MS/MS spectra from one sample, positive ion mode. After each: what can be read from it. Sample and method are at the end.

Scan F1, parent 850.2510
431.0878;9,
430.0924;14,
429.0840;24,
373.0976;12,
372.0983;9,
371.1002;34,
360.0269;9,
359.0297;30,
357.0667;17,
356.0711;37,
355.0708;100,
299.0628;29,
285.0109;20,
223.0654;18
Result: Likely siloxane background ion. (p = 0.95). RT 4.2 min.

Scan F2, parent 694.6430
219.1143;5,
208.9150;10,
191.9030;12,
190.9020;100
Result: Likely inorganic or metal-containing ion. (p = 0.80). RT 5.1 min.

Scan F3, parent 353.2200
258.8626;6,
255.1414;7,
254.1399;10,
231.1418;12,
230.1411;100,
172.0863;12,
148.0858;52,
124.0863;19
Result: No confident match or formula. RT 6.3 min.

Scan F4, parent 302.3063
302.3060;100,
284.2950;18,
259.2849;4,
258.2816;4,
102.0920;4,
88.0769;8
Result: C18H40NO2+; most likely C18H39NO2 as [M+H]+. No structure assigned. (p = 0.81). RT 10.6 min.
Ranked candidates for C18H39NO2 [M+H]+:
2,2'-(Tetradecylimino)diethanol, CCCCCCCCCCCCCCN(CCO)CCO 40%
none of these 60%
Peaks:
m/z 302.3060 C18H40NO2+ precursor
m/z 284.2950 C18H38NO+
m/z 102.0920 C5H12NO+

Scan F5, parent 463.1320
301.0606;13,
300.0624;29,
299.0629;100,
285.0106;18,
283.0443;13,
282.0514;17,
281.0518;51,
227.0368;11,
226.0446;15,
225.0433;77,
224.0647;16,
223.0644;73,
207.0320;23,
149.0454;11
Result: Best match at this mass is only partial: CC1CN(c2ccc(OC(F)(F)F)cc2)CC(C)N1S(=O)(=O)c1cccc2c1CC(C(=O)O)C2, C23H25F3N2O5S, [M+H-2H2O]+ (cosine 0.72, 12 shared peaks). RT 10.9 min.

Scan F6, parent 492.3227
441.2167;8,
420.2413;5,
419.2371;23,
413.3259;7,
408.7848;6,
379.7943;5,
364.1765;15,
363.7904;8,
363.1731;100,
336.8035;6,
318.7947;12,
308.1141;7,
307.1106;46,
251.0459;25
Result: Tentative composition C28H47NO4P+. This ion alone may not settle the call. (p = 0.61). RT 12.0 min.
Peaks:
m/z 419.2371 C24H36O4P+
m/z 363.1731 C20H28O4P+
m/z 307.1106 C16H20O4P+
m/z 251.0459 C12H12O4P+

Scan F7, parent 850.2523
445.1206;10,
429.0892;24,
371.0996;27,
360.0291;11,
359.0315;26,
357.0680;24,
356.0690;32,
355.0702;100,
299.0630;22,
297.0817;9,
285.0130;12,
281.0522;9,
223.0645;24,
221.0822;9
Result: Likely siloxane background ion. (p = 0.95). RT 12.2 min.

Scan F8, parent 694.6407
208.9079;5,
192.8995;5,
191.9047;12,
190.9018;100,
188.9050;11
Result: Likely inorganic or metal-containing ion. (p = 0.80). RT 13.0 min.

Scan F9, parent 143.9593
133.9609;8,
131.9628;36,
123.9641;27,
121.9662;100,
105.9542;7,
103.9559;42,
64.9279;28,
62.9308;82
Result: Likely inorganic or metal-containing ion. (p = 0.80). RT 13.5 min.

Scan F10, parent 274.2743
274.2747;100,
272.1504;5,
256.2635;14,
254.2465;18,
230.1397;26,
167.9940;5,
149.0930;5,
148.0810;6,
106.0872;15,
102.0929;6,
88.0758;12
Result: C16H36NO2+; most likely C16H35NO2 as [M+H]+. No structure assigned. RT 14.2 min.

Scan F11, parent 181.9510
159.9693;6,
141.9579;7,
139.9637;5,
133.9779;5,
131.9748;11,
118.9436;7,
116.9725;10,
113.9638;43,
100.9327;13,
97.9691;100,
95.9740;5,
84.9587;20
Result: Likely inorganic or metal-containing ion. (p = 0.80). RT 14.8 min.

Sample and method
MS platform: maXis
Run type: blank
Data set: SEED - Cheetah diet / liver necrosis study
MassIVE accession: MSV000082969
